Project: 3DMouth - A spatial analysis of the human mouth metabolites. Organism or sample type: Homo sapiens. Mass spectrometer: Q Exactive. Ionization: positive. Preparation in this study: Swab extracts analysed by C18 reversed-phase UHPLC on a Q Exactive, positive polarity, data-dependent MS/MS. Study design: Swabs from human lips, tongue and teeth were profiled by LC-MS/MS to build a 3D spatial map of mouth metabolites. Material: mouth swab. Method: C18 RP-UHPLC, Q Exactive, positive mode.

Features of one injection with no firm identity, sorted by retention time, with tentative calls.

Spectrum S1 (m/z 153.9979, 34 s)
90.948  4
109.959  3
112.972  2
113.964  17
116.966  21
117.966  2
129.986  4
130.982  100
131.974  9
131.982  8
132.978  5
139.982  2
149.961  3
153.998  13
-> Reads as inorganic or metal-containing ion. Estimated probability 0.80.

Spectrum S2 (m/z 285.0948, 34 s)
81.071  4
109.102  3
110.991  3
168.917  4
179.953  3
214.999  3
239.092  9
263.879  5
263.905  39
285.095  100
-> Tentative composition C11H18NaO7+. This ion alone may not settle the call.

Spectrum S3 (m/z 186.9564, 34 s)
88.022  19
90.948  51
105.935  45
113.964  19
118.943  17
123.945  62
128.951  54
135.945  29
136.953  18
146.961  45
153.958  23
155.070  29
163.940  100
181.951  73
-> Reads as inorganic or metal-containing ion. Estimated probability 0.80.

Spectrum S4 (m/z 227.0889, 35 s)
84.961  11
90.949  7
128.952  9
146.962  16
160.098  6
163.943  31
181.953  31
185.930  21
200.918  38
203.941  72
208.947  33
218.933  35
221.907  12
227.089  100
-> Reads as inorganic or metal-containing ion. Estimated probability 0.80.

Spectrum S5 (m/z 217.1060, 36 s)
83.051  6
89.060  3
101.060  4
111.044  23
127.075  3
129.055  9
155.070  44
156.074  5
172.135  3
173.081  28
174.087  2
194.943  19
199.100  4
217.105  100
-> Low-mass fragments fit 89.060 C4H9O2+. Formula candidates: C10H17O5+ (score 0.37, explains 62%).

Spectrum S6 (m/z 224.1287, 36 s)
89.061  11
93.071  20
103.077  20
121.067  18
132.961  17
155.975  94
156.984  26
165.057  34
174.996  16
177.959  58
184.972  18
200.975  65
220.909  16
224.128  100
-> Tentative composition C12H18NO3+. A better scan would help confirm this. Some main peaks are unassigned, so the spectrum may be mixed.

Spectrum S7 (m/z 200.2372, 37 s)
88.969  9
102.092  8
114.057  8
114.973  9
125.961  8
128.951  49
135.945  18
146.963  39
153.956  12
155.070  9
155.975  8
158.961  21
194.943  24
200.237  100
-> Tentative composition C13H30N+. A better scan would help confirm this. Some main peaks are unassigned, so the spectrum may be mixed.

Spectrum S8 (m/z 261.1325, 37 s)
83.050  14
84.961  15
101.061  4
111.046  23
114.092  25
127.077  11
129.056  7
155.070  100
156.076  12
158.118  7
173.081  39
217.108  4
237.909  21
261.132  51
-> Likely magnesium adduct ion: MgC12H19N3O2+. Estimated probability 0.65.
